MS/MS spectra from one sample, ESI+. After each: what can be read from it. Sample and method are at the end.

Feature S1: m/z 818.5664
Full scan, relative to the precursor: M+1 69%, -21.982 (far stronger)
Major, > 10 %: 86.0964 [C5H12N+]	146.9818 [C2H5NaO4P+]	184.0739 [C5H15NO4P+]	613.5191 [C40H69O4+]	635.4999	636.4993	759.4847	818.5605 [C45H82NNaO8P+ precursor] | Minor, ≤ 10 %: 98.1022	405.7525
Annotation: Best ion formula, uncertain: C45H82NNaO8P+. Class: Glycerophospholipids. RT 11.8 min. CE 30.

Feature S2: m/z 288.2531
Major, > 10 %: 74.8852	88.0756 [C4H10NO+]	89.0954 [C5H13O+]	106.0858 [C4H12NO2+]	106.8598
Annotation: C16H34NO3+; most likely C16H33NO3 as [M+H]+. No structure assigned. The spectrum may be mixed. RT 11.8 min. CE 30.
Structure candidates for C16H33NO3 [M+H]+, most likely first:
Lauryl diethanolamide, CCCCCCCCCCCC(=O)N(CCO)CCO: 0.32
not listed: 0.68

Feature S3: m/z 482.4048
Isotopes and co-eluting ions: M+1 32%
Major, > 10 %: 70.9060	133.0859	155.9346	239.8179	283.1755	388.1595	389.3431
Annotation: The ion is C25H56NO7+. This scan alone may not settle the call. Much of the strong signal is not assigned to this ion. RT 11.8 min. CE 30.

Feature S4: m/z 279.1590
Major, > 10 %: 60.9048	68.9912	124.8546	149.0230 [C8H5O3+]
Annotation: C16H23O4+; most likely C16H22O4 as [M+H]+. No structure assigned. Class: Benzene and substituted derivatives. RT 11.8 min. CE 30.
Structure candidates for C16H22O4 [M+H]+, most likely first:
Dibutyl phthalate, CCCCOC(=O)c1ccccc1C(=O)OCCCC: 0.26
Diisobutyl phthalate, CC(C)COC(=O)c1ccccc1C(=O)OCC(C)C: 0.05
Octyl hydrogen phthalate, CCCCCCCCOC(=O)c1ccccc1C(=O)O: 0.04
not listed: 0.65

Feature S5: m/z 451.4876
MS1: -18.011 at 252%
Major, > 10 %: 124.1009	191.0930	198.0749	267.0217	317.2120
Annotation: The ion is C31H63O+. This scan alone may not settle the call. Much of the strong signal is not assigned to this ion. RT 11.8 min. CE 30.

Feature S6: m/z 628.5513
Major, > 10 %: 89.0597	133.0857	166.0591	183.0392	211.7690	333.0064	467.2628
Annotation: Best ion formula, uncertain: C37H74NO6+. This scan alone may not settle the call. Much of the strong signal is not assigned to this ion. RT 11.9 min. CE 30.

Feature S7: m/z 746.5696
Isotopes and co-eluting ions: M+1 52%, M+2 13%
Major, > 10 %: 184.0733 [C5H15NO4P+]
Annotation: C41H81NO8P+; most likely C41H80NO8P as [M+H]+. No structure assigned. Class: Glycerophospholipids. RT 11.9 min. CE 30.

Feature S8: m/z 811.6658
Major, > 10 %: 184.0733 [C5H15NO4P+]	185.0765 | Minor, ≤ 10 %: 86.0962
Annotation: Tentatively the lipid SM 42:3;O2 (C47H91N2O6P, [M+H]+). The spectrum may be mixed. RT 11.9 min. CE 30.

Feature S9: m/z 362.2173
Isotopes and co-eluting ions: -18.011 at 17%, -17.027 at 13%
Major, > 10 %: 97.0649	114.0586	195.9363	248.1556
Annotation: Best ion formula, uncertain: C17H32NO7+. This scan alone may not settle the call. Much of the strong signal is not assigned to this ion. RT 11.9 min. CE 30.

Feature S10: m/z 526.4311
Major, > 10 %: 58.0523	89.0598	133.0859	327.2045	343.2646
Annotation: C27H60NO8+; most likely C27H56O8 as [M+NH4]+. No structure assigned. Class: Organooxygen compounds. RT 11.9 min. CE 30.

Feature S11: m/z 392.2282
Major, > 10 %: 57.0699 [C4H9+]	71.0855 [C5H11+]	149.0231 [C8H5O3+]	150.0262	193.8722
Annotation: Best ion formula, uncertain: C18H34NO8+. This spectrum alone may not be enough to confirm it. The spectrum may be mixed. RT 11.9 min. CE 30.

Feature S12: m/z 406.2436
Major, > 10 %: 71.0857 [C5H11+]	97.1008 [C7H13+]	111.1165 [C8H15+]	242.8501
Annotation: Best ion formula, uncertain: C19H36NO8+. This scan alone may not settle the call. The spectrum may be mixed. RT 11.9 min. CE 30.

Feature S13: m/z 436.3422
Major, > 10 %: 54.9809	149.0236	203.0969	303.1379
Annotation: Best ion formula, uncertain: C26H46NO4+. This scan alone may not settle the call. Much of the strong signal is not assigned to this ion. The spectrum may be mixed. RT 11.9 min. CE 30.

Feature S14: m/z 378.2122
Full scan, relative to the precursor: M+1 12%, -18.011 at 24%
Major, > 10 %: 97.0645 [C6H9O+]	113.0596 [C6H9O2+]	152.1149	293.2468
Annotation: Best ion formula, uncertain: C17H32NO8+. This scan alone may not settle the call. RT 11.9 min. CE 30.

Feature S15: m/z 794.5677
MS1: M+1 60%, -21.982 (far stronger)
Major, > 10 %: 86.0964 [C5H12N+]	146.9816 [C2H5NaO4P+]	184.0730	589.5170	611.5003	735.4896	794.5696 [C43H82NNaO8P+ precursor] | Minor, ≤ 10 %: 93.0496	172.1724	399.7864	521.8522	614.0448	665.2081	719.2728
Annotation: Best ion formula, uncertain: C43H82NNaO8P+. Class: Glycerophospholipids. RT 11.9 min. CE 30.

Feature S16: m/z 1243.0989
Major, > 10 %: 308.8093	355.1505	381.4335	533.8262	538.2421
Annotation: Best ion formula, uncertain: C74H148NO12+. Another ion of the same compound would help confirm this. Much of the strong signal is not assigned to this ion. RT 11.9 min. CE 30.

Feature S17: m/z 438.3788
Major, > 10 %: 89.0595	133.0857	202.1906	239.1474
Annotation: Best ion formula, uncertain: C23H52NO6+. Class: Organooxygen compounds. The spectrum may be mixed. RT 11.9 min. CE 30.
Structure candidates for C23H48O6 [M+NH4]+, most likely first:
2-[2-[2-[2-(2-tridecoxyethoxy)ethoxy]ethoxy]ethoxy]ethanol, CCCCCCCCCCCCCOCCOCCOCCOCCOCCO: 0.10
not listed: 0.90

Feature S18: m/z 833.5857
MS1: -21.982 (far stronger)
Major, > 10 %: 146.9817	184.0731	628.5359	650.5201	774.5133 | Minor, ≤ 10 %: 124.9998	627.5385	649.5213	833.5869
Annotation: The ion is C46H84NNaO8P+. Class: Glycerophospholipids. What was isolated is the M+1 isotope of that ion. RT 11.9 min. CE 30.

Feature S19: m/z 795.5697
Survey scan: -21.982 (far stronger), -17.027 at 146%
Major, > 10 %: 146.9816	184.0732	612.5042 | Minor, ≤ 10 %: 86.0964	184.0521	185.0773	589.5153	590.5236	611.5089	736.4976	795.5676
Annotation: Best ion formula, uncertain: C43H82NNaO8P+. Class: Glycerophospholipids. What was isolated is the M+1 isotope of that ion. RT 11.9 min. CE 30.

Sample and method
Source: Caenorhabditis elegans
MS platform: Thermo Orbitrap ID-X Tribrid
Time: day 1 adult
Method: positive mode lipidomics, C18
Genotype: wild type
Material: whole worms (day 1 adults)
Medium: NGM plates with OP50, 51 mM NaCl
Run details: sample source: C.Elegans tissue
Study: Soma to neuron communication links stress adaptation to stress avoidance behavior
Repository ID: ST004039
